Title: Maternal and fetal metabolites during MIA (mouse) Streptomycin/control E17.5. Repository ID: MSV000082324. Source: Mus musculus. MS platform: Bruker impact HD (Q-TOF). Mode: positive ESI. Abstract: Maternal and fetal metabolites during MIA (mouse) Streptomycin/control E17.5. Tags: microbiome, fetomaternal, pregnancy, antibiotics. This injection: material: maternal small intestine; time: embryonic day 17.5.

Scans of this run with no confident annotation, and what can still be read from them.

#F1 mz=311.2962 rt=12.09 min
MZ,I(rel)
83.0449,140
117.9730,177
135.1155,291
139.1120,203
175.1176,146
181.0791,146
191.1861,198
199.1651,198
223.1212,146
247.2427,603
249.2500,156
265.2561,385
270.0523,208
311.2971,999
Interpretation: Low-mass fragments fit 139.1120 C9H15O+.

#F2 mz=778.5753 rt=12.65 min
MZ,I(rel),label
85.1025,117,
113.1336,149,C8H17+
146.9823,203,
184.0729,449,C5H15NO4P+
385.2770,209,C28H35N+•
389.2991,132,
637.5563,803,C43H73O3+
638.5486,440,
639.5658,192,
640.5727,106,
693.9910,173,
723.4688,153,
776.5532,192,
778.5755,999,precursor
Interpretation: Tentative composition C45H81NO7P+.

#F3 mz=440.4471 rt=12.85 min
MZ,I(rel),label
113.0016,86,
169.0256,53,
176.9227,38,
226.2522,125,
240.2335,38,C15H30NO+
241.2171,99,C15H29O2+
244.1498,46,
244.2638,437,C15H34NO+
245.2644,87,
271.9915,39,
274.0289,41,
317.9746,35,
393.9704,39,
440.4482,999,precursor
Interpretation: Tentative composition C28H58NO2+.

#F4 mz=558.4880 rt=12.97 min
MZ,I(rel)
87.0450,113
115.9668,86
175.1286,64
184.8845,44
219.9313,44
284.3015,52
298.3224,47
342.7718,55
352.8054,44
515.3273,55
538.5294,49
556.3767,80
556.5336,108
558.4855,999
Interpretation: Composition C34H65NNaO3+; not identified further. This ion alone may not settle the call.

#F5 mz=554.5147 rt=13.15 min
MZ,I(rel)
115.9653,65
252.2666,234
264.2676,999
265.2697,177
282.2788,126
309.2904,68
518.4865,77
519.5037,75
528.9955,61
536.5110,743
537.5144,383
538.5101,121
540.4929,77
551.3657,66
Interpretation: Tentative composition C34H68NO4+. A better scan would help confirm this.

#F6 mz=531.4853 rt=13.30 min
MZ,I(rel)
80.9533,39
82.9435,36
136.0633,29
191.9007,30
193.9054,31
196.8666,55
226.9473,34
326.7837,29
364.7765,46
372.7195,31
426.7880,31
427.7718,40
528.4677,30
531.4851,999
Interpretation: Tentative composition C32H64N2NaO2+. This ion alone may not settle the call.

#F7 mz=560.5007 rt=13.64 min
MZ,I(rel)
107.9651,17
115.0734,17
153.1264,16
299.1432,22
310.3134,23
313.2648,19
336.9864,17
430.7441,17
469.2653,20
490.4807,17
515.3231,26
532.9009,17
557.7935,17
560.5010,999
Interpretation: Composition C34H67NNaO3+; not identified further. This ion alone may not settle the call.

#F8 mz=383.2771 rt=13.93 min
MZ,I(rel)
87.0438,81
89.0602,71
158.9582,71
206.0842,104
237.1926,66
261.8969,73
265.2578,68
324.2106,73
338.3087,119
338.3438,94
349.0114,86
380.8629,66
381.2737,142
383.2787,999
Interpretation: Low-mass fragments fit 89.0602 C4H9O2+, 87.0438 C4H7O2+.

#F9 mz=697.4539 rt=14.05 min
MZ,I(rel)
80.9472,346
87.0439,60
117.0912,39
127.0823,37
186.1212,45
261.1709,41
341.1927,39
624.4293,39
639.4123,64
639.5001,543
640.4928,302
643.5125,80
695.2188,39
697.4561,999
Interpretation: Low-mass fragments fit 117.0912 C6H13O2+, 87.0439 C4H7O2+.

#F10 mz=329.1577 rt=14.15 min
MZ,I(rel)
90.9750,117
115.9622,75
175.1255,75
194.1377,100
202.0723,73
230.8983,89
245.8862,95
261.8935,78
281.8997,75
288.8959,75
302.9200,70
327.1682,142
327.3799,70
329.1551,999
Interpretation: No annotation.

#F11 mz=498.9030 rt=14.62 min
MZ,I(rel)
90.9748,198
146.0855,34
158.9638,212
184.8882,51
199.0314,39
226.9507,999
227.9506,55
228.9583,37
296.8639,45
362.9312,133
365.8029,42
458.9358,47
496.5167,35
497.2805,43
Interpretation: Reads as inorganic or metal-containing ion.

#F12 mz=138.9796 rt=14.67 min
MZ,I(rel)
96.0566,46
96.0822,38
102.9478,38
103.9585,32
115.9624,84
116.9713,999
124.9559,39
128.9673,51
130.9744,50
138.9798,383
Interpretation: Reads as inorganic or metal-containing ion. A better scan would help confirm this.

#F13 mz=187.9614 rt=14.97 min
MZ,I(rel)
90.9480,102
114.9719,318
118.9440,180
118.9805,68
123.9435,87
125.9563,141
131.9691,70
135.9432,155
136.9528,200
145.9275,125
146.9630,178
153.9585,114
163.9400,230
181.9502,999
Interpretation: Reads as inorganic or metal-containing ion.

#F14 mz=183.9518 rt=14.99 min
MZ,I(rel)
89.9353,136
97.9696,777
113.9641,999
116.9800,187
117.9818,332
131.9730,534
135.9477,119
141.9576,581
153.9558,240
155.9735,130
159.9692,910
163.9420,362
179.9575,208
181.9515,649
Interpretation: Reads as inorganic or metal-containing ion.
